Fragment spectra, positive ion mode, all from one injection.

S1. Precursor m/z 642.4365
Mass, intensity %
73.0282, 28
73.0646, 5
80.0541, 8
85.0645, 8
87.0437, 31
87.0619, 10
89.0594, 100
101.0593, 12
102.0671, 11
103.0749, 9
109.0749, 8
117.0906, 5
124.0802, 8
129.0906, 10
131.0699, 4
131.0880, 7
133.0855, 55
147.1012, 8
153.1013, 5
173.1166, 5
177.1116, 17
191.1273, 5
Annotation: Fragments with one fitting formula: 147.1012 C7H15O3+, 129.0906 C7H13O2+, 103.0749 C5H11O2+, 101.0593 C5H9O2+, 89.0594 C4H9O2+, 87.0437 C4H7O2+, 85.0645 C5H9O+, 73.0646 C4H9O+, 73.0282 C3H5O2+. Possible markers: 89.0594 (polyethylene glycol unit). Retention 33.0 min.

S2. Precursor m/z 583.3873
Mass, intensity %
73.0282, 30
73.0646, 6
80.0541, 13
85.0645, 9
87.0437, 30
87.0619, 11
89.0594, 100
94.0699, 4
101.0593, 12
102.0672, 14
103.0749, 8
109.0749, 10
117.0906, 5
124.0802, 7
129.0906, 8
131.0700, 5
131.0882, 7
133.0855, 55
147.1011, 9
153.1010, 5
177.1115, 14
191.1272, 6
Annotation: Fragments with one fitting formula: 147.1011 C7H15O3+, 129.0906 C7H13O2+, 103.0749 C5H11O2+, 101.0593 C5H9O2+, 89.0594 C4H9O2+, 87.0437 C4H7O2+, 85.0645 C5H9O+, 73.0646 C4H9O+, 73.0282 C3H5O2+. Possible markers: 89.0594 (polyethylene glycol unit). Retention 33.0 min.

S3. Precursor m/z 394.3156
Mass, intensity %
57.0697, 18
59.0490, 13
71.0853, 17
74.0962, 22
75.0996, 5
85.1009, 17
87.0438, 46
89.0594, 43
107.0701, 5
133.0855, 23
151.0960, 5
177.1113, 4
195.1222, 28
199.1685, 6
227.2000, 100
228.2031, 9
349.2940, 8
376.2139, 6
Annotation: Best ion formula, uncertain: C20H44NO6+. Retention 33.0 min.
Peaks:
- 57.0697 C4H9+
- 59.0490 C3H7O+
- 71.0853 C5H11+
- 85.1009 C6H13+
- 87.0438 C4H7O2+
- 89.0594 C4H9O2+
- 107.0701 C4H11O3+
- 151.0960 C6H15O4+
- 177.1113 C8H17O4+
- 195.1222 C8H19O5+ (C12H25NO lost)
- 199.1685 C12H23O2+ (C8H21NO4 lost)
- 349.2940 C19H41O5+ (CH3NO lost)

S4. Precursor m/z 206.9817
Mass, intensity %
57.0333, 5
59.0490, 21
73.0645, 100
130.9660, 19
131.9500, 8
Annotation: Unknown. Retention 33.0 min.

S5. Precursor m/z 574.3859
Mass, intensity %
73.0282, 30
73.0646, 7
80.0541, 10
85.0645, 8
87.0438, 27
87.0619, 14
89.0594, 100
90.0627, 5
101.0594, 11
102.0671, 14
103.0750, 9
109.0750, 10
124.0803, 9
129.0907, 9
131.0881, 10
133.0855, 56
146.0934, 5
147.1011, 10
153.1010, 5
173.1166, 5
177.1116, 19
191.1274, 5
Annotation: Fragments with one fitting formula: 147.1011 C7H15O3+, 129.0907 C7H13O2+, 103.0750 C5H11O2+, 101.0594 C5H9O2+, 89.0594 C4H9O2+, 87.0438 C4H7O2+, 85.0645 C5H9O+, 73.0646 C4H9O+, 73.0282 C3H5O2+. Possible markers: 89.0594 (polyethylene glycol unit). Ranked ion formulas (unconfirmed): C30H57NO7P+ (score 0.09, explains 73%). Retention 33.1 min.

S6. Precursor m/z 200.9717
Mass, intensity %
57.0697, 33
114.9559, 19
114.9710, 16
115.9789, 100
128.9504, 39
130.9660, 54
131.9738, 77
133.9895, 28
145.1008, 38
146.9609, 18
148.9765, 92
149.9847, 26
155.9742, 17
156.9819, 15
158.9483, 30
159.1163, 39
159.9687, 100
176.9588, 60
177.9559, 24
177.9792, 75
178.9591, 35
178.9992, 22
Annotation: Reads as inorganic or metal-containing ion. Retention 33.0 min.

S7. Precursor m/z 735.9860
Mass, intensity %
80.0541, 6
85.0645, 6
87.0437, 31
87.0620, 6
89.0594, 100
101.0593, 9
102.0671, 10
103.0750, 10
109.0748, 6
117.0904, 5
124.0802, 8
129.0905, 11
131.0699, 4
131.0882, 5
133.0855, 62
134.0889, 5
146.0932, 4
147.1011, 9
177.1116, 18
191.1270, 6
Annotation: Fragments with one fitting formula: 147.1011 C7H15O3+, 129.0905 C7H13O2+, 103.0750 C5H11O2+, 101.0593 C5H9O2+, 89.0594 C4H9O2+, 87.0437 C4H7O2+, 85.0645 C5H9O+. Possible markers: 89.0594 (polyethylene glycol unit). Retention 33.1 min.

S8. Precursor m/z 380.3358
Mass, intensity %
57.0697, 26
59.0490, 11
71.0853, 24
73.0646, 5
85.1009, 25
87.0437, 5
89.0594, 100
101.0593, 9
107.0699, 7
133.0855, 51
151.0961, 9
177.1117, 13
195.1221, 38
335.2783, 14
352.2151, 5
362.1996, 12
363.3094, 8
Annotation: Likely 3,6,9,12-Tetraoxatetracosan-1-ol, CCCCCCCCCCCCOCCOCCOCCOCCO or a close isomer (C20H42O5, [M+NH4]+). Class: Organooxygen compounds. Retention 33.1 min.
Peaks:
- 57.0697 C4H9+
- 59.0490 C3H7O+
- 71.0853 C5H11+
- 73.0646 C4H9O+
- 85.1009 C6H13+
- 87.0437 C4H7O2+
- 101.0593 C5H9O2+
- 107.0699 C4H11O3+
- 151.0961 C6H15O4+
- 195.1221 C8H19O5+ (C12H27N lost)
- 335.2783 C18H39O5+ (C2H7N lost)
- 363.3094 C20H43O5+ (NH3 lost)
Possible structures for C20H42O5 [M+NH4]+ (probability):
- 3,6,9,12-Tetraoxatetracosan-1-ol, CCCCCCCCCCCCOCCOCCOCCOCCO 0.78
- 2-[2-[2-[2-(5-methylundecoxy)ethoxy]ethoxy]ethoxy]ethanol, CCCCCCC(C)CCCCOCCOCCOCCOCCO 0.05
- none of these 0.17

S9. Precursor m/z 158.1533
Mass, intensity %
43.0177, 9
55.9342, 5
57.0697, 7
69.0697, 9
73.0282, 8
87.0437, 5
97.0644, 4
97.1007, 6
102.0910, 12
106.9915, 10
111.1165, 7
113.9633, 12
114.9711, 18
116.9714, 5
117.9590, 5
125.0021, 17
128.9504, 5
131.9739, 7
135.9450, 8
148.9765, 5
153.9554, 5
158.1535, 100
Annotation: Ion C9H20NO+, likely [M+H]+ of C9H19NO; structure open. Retention 33.1 min.

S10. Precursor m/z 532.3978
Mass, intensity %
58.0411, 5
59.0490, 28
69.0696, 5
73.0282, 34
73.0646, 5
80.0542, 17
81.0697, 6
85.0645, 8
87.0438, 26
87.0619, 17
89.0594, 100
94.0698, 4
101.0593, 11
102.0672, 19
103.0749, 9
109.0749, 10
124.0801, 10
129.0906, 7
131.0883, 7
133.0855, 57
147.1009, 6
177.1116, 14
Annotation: Fragments with one fitting formula: 147.1009 C7H15O3+, 129.0906 C7H13O2+, 103.0749 C5H11O2+, 101.0593 C5H9O2+, 89.0594 C4H9O2+, 87.0438 C4H7O2+, 85.0645 C5H9O+, 81.0697 C6H9+, 73.0646 C4H9O+, 73.0282 C3H5O2+, 69.0696 C5H9+, 59.0490 C3H7O+. Possible markers: 89.0594 (polyethylene glycol unit). Retention 33.0 min.

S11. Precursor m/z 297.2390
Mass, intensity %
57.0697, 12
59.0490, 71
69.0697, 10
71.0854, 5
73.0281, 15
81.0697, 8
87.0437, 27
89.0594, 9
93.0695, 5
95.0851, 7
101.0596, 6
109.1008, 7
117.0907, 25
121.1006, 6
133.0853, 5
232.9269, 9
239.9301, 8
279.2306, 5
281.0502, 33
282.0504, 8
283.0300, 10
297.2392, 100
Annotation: Ion C16H34NaO3+, likely [M+Na]+ of C16H34O3; structure open. Class: Organooxygen compounds. Another ion of the same compound would help confirm this. Retention 33.1 min.
Peaks:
- 57.0697 C4H9+
- 59.0490 C3H7O+
- 69.0697 C5H9+
- 71.0854 C5H11+
- 73.0281 C3H5O2+
- 81.0697 C6H9+
- 87.0437 C4H7O2+
- 93.0695 C7H9+
- 95.0851 C7H11+
- 101.0596 C5H9O2+ (C11H25NaO lost)
- 109.1008 C8H13+ (C8H21NaO3 lost)
- 117.0907 C6H13O2+ (C10H21NaO lost)
- 121.1006 C9H13+ (C7H21NaO3 lost)
- 297.2392 C16H34NaO3+ precursor

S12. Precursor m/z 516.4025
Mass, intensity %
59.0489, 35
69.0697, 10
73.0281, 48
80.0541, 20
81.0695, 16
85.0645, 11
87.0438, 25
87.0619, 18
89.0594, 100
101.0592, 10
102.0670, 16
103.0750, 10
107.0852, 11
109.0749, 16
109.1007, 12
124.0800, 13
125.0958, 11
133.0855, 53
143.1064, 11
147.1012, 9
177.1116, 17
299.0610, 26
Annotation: Best ion formula, uncertain: C32H54NO4+. Retention 33.1 min.
Peaks:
- 59.0489 C3H7O+
- 69.0697 C5H9+
- 73.0281 C3H5O2+
- 81.0695 C6H9+
- 85.0645 C5H9O+
- 87.0438 C4H7O2+
- 101.0592 C5H9O2+
- 103.0750 C5H11O2+
- 107.0852 C8H11+
- 109.1007 C8H13+
- 125.0958 C8H13O+
- 143.1064 C8H15O2+
- 147.1012 C7H15O3+

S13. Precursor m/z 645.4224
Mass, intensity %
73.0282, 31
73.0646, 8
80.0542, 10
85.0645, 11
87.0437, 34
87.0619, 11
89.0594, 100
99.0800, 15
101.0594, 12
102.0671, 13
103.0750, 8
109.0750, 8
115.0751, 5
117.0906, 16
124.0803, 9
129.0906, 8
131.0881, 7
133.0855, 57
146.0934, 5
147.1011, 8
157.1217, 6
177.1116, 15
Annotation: Fragments with one fitting formula: 157.1217 C9H17O2+, 147.1011 C7H15O3+, 129.0906 C7H13O2+, 117.0906 C6H13O2+, 103.0750 C5H11O2+, 101.0594 C5H9O2+, 99.0800 C6H11O+, 89.0594 C4H9O2+, 87.0437 C4H7O2+, 85.0645 C5H9O+, 73.0646 C4H9O+, 73.0282 C3H5O2+. Possible markers: 89.0594 (polyethylene glycol unit). Retention 33.1 min.

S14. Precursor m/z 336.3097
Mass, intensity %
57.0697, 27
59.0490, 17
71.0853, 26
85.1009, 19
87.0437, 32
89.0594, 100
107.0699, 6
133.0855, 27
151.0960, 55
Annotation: Tentatively Triethylene Glycol Monododecyl Ether, CCCCCCCCCCCCOCCOCCOCCO or a related isomer (C18H38O4, [M+NH4]+). Class: Organooxygen compounds. Retention 33.0 min.
Peaks:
- 57.0697 C4H9+
- 59.0490 C3H7O+
- 71.0853 C5H11+
- 85.1009 C6H13+
- 87.0437 C4H7O2+
- 107.0699 C4H11O3+
- 151.0960 C6H15O4+ (C12H27N lost)
Possible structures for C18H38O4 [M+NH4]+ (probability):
- Triethylene Glycol Monododecyl Ether, CCCCCCCCCCCCOCCOCCOCCO 0.50
- none of these 0.50

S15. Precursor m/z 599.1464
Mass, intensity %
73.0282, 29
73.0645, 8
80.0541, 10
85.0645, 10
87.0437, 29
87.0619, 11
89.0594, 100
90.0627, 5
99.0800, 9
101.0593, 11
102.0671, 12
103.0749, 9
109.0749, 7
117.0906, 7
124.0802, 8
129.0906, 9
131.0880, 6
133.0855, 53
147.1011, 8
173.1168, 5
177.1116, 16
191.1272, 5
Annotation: Fragments with one fitting formula: 173.1168 C9H17O3+, 147.1011 C7H15O3+, 129.0906 C7H13O2+, 117.0906 C6H13O2+, 103.0749 C5H11O2+, 101.0593 C5H9O2+, 99.0800 C6H11O+, 89.0594 C4H9O2+, 87.0437 C4H7O2+, 85.0645 C5H9O+, 73.0645 C4H9O+, 73.0282 C3H5O2+. Possible markers: 89.0594 (polyethylene glycol unit). Retention 33.0 min.

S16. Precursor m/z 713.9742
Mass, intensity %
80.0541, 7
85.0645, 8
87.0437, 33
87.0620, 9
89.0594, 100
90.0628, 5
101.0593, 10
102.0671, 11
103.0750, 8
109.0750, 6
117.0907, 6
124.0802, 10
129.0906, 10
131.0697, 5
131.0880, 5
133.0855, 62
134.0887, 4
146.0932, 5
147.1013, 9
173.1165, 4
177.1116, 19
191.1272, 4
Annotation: Fragments with one fitting formula: 147.1013 C7H15O3+, 129.0906 C7H13O2+, 117.0907 C6H13O2+, 103.0750 C5H11O2+, 101.0593 C5H9O2+, 89.0594 C4H9O2+, 87.0437 C4H7O2+, 85.0645 C5H9O+. Possible markers: 89.0594 (polyethylene glycol unit). Retention 33.0 min.

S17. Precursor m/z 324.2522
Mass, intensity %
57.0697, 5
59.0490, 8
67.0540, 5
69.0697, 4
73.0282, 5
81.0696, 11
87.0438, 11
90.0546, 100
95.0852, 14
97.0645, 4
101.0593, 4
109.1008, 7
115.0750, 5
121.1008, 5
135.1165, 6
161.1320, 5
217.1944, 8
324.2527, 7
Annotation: Ion C19H34NO3+, likely [M+H]+ of C19H33NO3; structure open. Class: Carboxylic acids and derivatives. Retention 33.0 min.
Peaks:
- 57.0697 C4H9+
- 59.0490 C3H7O+
- 67.0540 C5H7+
- 69.0697 C5H9+
- 73.0282 C3H5O2+
- 81.0696 C6H9+
- 87.0438 C4H7O2+
- 90.0546 C3H8NO2+
- 95.0852 C7H11+
- 97.0645 C6H9O+
- 101.0593 C5H9O2+
- 109.1008 C8H13+
- 115.0750 C6H11O2+
- 121.1008 C9H13+
- 135.1165 C10H15+ (C9H19NO3 lost)
- 161.1320 C12H17+ (C7H17NO3 lost)
- 217.1944 C16H25+ (C3H9NO3 lost)
- 324.2527 C19H34NO3+ precursor

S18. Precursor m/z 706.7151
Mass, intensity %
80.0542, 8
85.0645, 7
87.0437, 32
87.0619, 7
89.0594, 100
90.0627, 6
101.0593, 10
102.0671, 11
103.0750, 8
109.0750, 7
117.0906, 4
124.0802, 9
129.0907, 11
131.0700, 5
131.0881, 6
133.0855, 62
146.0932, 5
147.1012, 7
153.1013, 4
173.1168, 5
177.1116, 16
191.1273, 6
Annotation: Fragments with one fitting formula: 147.1012 C7H15O3+, 129.0907 C7H13O2+, 103.0750 C5H11O2+, 101.0593 C5H9O2+, 89.0594 C4H9O2+, 87.0437 C4H7O2+, 85.0645 C5H9O+. Possible markers: 89.0594 (polyethylene glycol unit). Retention 33.0 min.

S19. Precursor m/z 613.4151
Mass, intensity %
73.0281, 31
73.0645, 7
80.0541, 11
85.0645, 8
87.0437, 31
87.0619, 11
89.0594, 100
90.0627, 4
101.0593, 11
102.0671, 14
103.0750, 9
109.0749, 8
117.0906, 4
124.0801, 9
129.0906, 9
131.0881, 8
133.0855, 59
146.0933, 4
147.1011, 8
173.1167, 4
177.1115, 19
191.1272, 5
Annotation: Fragments with one fitting formula: 147.1011 C7H15O3+, 129.0906 C7H13O2+, 103.0750 C5H11O2+, 101.0593 C5H9O2+, 89.0594 C4H9O2+, 87.0437 C4H7O2+, 85.0645 C5H9O+, 73.0645 C4H9O+, 73.0281 C3H5O2+. Possible markers: 89.0594 (polyethylene glycol unit). Retention 33.1 min.

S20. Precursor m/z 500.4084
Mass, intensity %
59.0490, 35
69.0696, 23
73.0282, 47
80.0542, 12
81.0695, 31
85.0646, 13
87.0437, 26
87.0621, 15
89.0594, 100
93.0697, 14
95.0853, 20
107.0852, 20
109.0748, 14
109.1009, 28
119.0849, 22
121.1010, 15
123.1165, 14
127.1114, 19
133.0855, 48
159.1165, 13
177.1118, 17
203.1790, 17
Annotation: Ion C32H54NO3+, likely [M+NH4]+ of C32H50O3; structure open. Retention 33.0 min.
Peaks:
- 59.0490 C3H7O+
- 69.0696 C5H9+
- 73.0282 C3H5O2+
- 81.0695 C6H9+
- 85.0646 C5H9O+
- 87.0437 C4H7O2+
- 93.0697 C7H9+
- 95.0853 C7H11+
- 107.0852 C8H11+
- 109.1009 C8H13+
- 119.0849 C9H11+
- 121.1010 C9H13+
- 123.1165 C9H15+
- 127.1114 C8H15O+
- 159.1165 C12H15+
- 203.1790 C15H23+

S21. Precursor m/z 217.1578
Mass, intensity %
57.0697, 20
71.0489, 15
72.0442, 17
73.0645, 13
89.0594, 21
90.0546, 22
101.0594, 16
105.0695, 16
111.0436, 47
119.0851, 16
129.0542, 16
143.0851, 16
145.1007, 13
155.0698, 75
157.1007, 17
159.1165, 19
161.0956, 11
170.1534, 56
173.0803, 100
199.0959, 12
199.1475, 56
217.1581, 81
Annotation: Best ion formula, uncertain: C15H21O+. Retention 33.1 min.

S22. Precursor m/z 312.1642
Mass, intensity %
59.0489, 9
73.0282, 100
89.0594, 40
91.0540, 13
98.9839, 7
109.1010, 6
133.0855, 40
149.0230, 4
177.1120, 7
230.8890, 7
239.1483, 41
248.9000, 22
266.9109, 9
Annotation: Ion C12H26NO8+, likely [M+NH4]+ of C12H22O8; structure open. Retention 33.0 min.
Peaks:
- 59.0489 C3H7O+
- 73.0282 C3H5O2+
- 89.0594 C4H9O2+
- 91.0540 C7H7+
- 109.1010 C8H13+
- 149.0230 C8H5O3+ (C4H21NO5 lost)
- 177.1120 C8H17O4+ (C4H9NO4 lost)
- 239.1483 C10H23O6+ (C2H3NO2 lost)
Possible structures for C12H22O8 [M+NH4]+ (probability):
- O=COCCOCCOCCOCCOCCOC=O (in silico) 0.14
- O=C(O)CCOCCOCCOCCOCCC(=O)O 0.07
- none of these 0.79

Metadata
Organism or sample type: Archangium primigenium
Mass spectrometer: Orbitrap Fusion
Sample: method: Orbitrap Fusion
Data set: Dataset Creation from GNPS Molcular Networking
